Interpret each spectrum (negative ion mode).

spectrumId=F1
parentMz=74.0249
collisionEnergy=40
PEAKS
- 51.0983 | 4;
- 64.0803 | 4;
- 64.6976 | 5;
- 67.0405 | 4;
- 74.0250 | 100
The ion is C2H4NO2-. May be an in-source fragment. RT 413 s.

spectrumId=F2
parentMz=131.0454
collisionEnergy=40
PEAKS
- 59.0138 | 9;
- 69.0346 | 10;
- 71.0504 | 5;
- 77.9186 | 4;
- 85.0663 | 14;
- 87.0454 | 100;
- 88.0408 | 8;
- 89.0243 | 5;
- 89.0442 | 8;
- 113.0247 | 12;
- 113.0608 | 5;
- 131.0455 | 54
Small ions: 88.0408 C3H6NO2-, 87.0454 C4H7O2-, 59.0138 C2H3O2-. The spectrum may be mixed. RT 415 s.

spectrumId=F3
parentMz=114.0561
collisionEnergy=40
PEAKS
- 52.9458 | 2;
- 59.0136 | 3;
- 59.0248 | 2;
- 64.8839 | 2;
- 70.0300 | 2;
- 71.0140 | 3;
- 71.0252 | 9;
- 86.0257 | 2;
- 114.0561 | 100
The ion is C5H8NO2-. This scan alone may not settle the call. RT 421 s.

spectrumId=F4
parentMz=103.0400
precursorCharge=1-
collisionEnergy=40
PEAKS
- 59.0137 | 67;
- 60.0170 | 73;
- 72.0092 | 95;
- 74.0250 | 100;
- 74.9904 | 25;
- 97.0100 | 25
Likely formula C4H8O3 ([M-H]-, ion C4H7O3-). Much of the strong signal is not assigned to this ion. RT 421 s.

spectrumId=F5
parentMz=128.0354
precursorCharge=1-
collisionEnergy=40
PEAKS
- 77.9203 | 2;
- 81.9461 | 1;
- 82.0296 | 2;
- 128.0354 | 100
Best ion formula, uncertain: C5H6NO3-. RT 424 s.

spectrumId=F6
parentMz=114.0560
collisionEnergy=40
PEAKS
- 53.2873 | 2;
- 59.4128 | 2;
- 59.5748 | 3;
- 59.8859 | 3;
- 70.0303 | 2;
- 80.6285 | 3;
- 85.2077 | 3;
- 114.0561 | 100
The ion is C5H8NO2-. This scan alone may not settle the call. RT 432 s.

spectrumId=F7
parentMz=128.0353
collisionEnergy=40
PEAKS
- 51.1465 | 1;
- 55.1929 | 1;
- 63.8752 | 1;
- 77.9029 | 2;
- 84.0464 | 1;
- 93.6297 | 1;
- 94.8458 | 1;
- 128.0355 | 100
The ion is C5H6NO3-. This scan alone may not settle the call. RT 435 s.

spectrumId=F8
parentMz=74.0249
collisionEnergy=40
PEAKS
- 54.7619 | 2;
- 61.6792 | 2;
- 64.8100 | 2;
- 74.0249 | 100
The ion is C2H4NO2-. May be an in-source fragment. RT 447 s.

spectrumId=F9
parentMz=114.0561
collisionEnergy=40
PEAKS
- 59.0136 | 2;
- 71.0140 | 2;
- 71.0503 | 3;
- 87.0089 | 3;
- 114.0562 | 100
Likely formula C5H9NO2 ([M-H]-, ion C5H8NO2-). Estimated probability 0.82. RT 455 s.
Assigned peaks: m/z 114.0562 C5H8NO2- precursor; m/z 71.0503 C4H7O- (loss of HNCO); m/z 71.0140 C3H3O2- (loss of C2H5N); m/z 59.0136 C2H3O2- (loss of C3H5N)

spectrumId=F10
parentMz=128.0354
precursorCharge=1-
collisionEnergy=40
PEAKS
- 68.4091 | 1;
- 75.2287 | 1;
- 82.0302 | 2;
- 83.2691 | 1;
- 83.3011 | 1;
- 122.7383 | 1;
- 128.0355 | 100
The ion is C5H6NO3-. This scan alone may not settle the call. RT 458 s.

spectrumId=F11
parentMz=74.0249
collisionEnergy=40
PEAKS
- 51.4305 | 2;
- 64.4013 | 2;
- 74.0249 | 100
Best ion formula, uncertain: C2H4NO2-. May be an in-source fragment. RT 458 s.

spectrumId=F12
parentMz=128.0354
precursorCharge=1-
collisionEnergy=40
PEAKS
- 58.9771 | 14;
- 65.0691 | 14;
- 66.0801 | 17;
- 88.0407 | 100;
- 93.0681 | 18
Best ion formula, uncertain: C5H6NO3-. Estimated probability 0.52. RT 465 s.

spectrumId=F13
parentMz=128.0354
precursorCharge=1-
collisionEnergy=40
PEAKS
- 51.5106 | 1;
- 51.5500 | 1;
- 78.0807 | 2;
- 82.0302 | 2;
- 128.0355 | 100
The ion is C5H6NO3-. RT 469 s.

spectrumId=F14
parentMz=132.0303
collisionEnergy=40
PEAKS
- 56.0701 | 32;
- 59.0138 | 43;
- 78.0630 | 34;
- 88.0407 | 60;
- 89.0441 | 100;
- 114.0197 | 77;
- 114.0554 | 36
The ion is C4H6NO4-. RT 478 s.

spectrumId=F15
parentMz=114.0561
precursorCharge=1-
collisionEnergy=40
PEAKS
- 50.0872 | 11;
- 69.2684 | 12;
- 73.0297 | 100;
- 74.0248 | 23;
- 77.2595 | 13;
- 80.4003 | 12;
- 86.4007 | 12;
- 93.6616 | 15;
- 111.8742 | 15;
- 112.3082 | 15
The ion is C5H8NO2-. Estimated probability 0.92. RT 484 s.
Assigned peaks: m/z 74.0248 C2H4NO2- (loss of C3H4); m/z 73.0297 C3H5O2- (loss of C2H3N)

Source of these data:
Source: Mus musculus
Instrument: Thermo Q Exactive Orbitrap
Time: 2 hours after treatment
Treatment: vehicle (saline, oral gavage)
Material: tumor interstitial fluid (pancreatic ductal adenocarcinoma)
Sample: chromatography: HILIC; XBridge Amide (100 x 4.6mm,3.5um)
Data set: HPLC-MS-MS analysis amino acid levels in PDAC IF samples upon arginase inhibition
